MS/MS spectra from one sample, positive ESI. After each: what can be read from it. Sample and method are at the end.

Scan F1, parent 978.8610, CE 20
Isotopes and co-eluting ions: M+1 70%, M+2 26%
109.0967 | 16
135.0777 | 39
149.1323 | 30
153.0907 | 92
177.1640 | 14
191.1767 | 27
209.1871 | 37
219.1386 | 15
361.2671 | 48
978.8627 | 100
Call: By mass alone: 149.1323 C11H17+. No confident formula. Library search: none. tR 9.2 min.

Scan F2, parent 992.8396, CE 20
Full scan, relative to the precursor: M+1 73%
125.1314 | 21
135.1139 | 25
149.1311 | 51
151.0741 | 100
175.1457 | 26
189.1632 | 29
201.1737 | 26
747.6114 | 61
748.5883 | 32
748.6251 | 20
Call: By mass alone: 125.1314 C9H17+. No confident formula. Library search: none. tR 9.2 min.

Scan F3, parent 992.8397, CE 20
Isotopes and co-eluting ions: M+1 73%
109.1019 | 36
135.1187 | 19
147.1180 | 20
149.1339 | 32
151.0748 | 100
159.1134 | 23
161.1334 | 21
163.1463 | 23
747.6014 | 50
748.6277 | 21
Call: By mass alone: 161.1334 C12H17+, 147.1180 C11H15+, 109.1019 C8H13+. No confident formula. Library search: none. tR 9.2 min.

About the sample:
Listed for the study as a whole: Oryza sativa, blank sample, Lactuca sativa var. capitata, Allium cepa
Instrument: Waters Xevo G2 Q-Tof
This injection: growth med: soil (promix and vermiculite); cultivar: Kujou futonegi; organism: Allium fistulosum; tissue: leaf, stem
Data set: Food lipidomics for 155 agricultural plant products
